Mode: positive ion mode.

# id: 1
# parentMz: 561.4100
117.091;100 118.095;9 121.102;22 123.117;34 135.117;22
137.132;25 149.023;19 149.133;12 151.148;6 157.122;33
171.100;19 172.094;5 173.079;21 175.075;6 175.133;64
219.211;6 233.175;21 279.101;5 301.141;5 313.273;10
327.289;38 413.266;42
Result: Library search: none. No formula scored well. Low-mass fragments fit 149.133 C11H17+, 123.117 C9H15+, 121.102 C9H13+, 117.091 C6H13O2+. Retention time: 3607 s.

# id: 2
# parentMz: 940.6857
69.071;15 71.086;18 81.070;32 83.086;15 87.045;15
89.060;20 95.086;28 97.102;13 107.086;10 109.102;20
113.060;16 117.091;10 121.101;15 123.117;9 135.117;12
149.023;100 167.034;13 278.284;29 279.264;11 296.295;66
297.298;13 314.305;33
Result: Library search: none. No formula scored well. Low-mass fragments fit 123.117 C9H15+, 121.101 C9H13+, 117.091 C6H13O2+, 113.060 C6H9O2+, 109.102 C8H13+, 107.086 C8H11+, 97.102 C7H13+, 95.086 C7H11+, 89.060 C4H9O2+, 87.045 C4H7O2+, 83.086 C6H11+, 81.070 C6H9+, 71.086 C5H11+, 69.071 C5H9+. Retention time: 3600 s.

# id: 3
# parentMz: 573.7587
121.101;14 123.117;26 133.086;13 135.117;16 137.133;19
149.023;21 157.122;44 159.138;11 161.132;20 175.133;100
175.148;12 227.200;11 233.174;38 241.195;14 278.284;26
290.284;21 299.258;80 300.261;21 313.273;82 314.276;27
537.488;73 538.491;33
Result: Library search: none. No formula scored well. Low-mass fragments fit 137.133 C10H17+, 123.117 C9H15+, 121.101 C9H13+. Retention time: 3586 s.

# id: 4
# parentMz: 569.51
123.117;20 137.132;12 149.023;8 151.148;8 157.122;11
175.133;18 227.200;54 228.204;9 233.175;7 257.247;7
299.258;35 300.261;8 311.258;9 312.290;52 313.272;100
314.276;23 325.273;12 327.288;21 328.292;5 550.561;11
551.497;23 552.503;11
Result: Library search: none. No formula scored well. Low-mass fragments fit 151.148 C11H19+, 123.117 C9H15+. Retention time: 3593 s.

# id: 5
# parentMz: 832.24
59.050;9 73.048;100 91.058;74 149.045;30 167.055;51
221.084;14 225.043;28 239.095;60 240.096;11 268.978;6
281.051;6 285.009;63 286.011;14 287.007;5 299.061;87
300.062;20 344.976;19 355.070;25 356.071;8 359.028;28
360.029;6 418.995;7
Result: Reads as siloxane background ion. Retention time: 3594 s.

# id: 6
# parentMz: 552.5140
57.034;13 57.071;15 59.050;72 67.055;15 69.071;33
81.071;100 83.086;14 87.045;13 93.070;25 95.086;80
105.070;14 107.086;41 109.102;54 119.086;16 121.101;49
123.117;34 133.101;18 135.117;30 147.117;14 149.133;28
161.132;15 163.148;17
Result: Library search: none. No formula scored well. Low-mass fragments fit 135.117 C10H15+, 123.117 C9H15+, 121.101 C9H13+, 119.086 C9H11+, 109.102 C8H13+, 107.086 C8H11+, 105.070 C8H9+, 95.086 C7H11+, 93.070 C7H9+, 87.045 C4H7O2+, 83.086 C6H11+, 81.071 C6H9+, 69.071 C5H9+, 67.055 C5H7+, 59.050 C3H7O+, 57.071 C4H9+, 57.034 C3H5O+. Retention time: 3591 s.

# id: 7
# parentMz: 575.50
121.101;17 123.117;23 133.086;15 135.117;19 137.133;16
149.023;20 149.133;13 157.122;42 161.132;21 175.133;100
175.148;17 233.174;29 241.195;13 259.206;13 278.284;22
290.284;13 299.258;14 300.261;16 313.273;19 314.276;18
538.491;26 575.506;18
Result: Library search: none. No formula scored well. Low-mass fragments fit 137.133 C10H17+, 135.117 C10H15+, 123.117 C9H15+, 121.101 C9H13+. Retention time: 3591 s.

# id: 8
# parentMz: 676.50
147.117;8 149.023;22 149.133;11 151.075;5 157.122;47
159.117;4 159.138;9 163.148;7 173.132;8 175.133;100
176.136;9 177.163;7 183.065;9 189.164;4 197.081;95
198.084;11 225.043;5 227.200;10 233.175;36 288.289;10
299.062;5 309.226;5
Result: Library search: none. No formula scored well. Low-mass fragments fit 163.148 C12H19+, 147.117 C11H15+. Retention time: 3614 s.

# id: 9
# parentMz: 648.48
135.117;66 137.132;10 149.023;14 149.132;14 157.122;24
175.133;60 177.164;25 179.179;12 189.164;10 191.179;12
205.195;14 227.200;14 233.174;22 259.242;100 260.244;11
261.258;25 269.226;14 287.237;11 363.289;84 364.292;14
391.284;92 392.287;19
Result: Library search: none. No formula scored well. Low-mass fragments fit 135.117 C10H15+. Retention time: 3594 s.

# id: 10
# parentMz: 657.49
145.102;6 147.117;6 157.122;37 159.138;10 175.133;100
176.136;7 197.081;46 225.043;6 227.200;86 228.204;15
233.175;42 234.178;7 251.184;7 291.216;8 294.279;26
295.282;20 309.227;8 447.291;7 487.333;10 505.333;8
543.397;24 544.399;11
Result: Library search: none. No formula scored well. Low-mass fragments fit 147.117 C11H15+, 145.102 C11H13+. Retention time: 3605 s.

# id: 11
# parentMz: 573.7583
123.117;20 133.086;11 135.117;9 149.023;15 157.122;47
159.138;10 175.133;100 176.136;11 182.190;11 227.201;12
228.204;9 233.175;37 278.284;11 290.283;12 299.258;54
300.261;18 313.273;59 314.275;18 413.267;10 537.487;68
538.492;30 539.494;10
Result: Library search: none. No formula scored well. Low-mass fragments fit 135.117 C10H15+, 123.117 C9H15+. Retention time: 3609 s.

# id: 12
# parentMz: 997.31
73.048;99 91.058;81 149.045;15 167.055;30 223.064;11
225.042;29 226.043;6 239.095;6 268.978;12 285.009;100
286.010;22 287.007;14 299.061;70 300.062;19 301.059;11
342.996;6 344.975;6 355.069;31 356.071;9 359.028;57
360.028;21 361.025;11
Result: Reads as siloxane background ion. Retention time: 3590 s.

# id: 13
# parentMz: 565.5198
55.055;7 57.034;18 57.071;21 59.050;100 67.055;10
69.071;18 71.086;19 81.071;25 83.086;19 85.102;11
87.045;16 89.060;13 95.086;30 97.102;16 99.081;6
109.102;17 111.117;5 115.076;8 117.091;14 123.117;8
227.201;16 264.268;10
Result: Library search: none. No formula scored well. Low-mass fragments fit 123.117 C9H15+, 117.091 C6H13O2+, 115.076 C6H11O2+, 111.117 C8H15+, 109.102 C8H13+, 99.081 C6H11O+, 97.102 C7H13+, 95.086 C7H11+, 89.060 C4H9O2+, 87.045 C4H7O2+, 85.102 C6H13+, 83.086 C6H11+, 81.071 C6H9+, 71.086 C5H11+, 69.071 C5H9+, 67.055 C5H7+, 59.050 C3H7O+, 57.071 C4H9+, 57.034 C3H5O+. Retention time: 3589 s.

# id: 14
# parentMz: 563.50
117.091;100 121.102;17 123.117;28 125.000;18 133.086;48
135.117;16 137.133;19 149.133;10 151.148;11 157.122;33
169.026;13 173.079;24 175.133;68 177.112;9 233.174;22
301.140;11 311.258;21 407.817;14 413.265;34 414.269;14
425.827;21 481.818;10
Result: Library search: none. No formula scored well. Low-mass fragments fit 149.133 C11H17+, 123.117 C9H15+, 121.102 C9H13+, 117.091 C6H13O2+. Retention time: 3589 s.

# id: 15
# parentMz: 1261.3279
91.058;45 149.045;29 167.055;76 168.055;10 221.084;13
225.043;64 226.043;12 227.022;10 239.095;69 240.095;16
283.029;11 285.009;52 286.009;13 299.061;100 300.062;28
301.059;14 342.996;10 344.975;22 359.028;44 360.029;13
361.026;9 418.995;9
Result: Reads as siloxane background ion. Retention time: 3586 s.

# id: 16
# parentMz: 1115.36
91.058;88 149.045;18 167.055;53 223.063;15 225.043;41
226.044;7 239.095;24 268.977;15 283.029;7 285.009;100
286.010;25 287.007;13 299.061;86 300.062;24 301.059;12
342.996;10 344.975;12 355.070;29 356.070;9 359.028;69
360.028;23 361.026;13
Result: Reads as siloxane background ion. Retention time: 3605 s.

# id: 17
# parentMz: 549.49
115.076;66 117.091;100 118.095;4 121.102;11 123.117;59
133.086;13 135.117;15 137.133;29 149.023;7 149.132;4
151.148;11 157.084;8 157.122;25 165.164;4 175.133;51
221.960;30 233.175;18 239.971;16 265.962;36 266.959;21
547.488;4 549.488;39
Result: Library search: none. No formula scored well. Low-mass fragments fit 135.117 C10H15+, 123.117 C9H15+, 121.102 C9H13+, 117.091 C6H13O2+, 115.076 C6H11O2+. Retention time: 3608 s.

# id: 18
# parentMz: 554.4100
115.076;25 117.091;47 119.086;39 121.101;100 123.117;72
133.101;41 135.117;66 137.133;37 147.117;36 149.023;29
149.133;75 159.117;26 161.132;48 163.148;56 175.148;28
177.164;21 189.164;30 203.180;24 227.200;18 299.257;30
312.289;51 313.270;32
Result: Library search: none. No formula scored well. Low-mass fragments fit 159.117 C12H15+, 123.117 C9H15+, 121.101 C9H13+, 119.086 C9H11+, 117.091 C6H13O2+, 115.076 C6H11O2+. Retention time: 3596 s.

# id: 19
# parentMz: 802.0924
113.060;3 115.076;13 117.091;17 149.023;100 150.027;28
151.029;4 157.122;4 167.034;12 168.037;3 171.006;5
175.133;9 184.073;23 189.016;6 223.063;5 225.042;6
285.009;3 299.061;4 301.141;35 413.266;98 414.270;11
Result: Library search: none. No formula scored well. Low-mass fragments fit 117.091 C6H13O2+, 115.076 C6H11O2+. Retention time: 3592 s.

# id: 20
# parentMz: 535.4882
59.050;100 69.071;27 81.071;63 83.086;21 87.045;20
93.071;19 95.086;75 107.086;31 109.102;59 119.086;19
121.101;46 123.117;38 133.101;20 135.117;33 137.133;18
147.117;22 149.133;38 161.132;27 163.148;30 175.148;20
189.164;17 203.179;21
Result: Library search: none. No formula scored well. Low-mass fragments fit 137.133 C10H17+, 135.117 C10H15+, 123.117 C9H15+, 121.101 C9H13+, 119.086 C9H11+, 109.102 C8H13+, 107.086 C8H11+, 95.086 C7H11+, 93.071 C7H9+, 87.045 C4H7O2+, 83.086 C6H11+, 81.071 C6H9+, 69.071 C5H9+, 59.050 C3H7O+. Retention time: 3593 s.

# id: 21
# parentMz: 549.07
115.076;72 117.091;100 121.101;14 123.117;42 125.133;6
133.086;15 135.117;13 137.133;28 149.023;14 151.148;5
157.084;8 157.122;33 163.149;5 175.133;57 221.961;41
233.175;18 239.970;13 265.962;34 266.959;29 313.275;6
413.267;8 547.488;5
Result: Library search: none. No formula scored well. Low-mass fragments fit 125.133 C9H17+, 123.117 C9H15+, 121.101 C9H13+, 117.091 C6H13O2+, 115.076 C6H11O2+. Retention time: 3611 s.

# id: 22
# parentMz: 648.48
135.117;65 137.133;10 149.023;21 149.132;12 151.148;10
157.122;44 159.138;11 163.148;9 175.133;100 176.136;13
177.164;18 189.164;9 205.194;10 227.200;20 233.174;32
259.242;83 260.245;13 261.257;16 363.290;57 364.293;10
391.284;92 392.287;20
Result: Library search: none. No formula scored well. Low-mass fragments fit 151.148 C11H19+, 137.133 C10H17+. Retention time: 3615 s.

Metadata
Species: Theonella swinhoei
Acquired on: Q Exactive
Preparation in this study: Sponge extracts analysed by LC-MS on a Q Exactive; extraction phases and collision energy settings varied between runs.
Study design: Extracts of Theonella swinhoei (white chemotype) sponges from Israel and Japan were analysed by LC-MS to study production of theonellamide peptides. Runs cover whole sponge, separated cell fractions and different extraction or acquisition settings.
Project: Theonella swinhoei (white chemotype)
Accession: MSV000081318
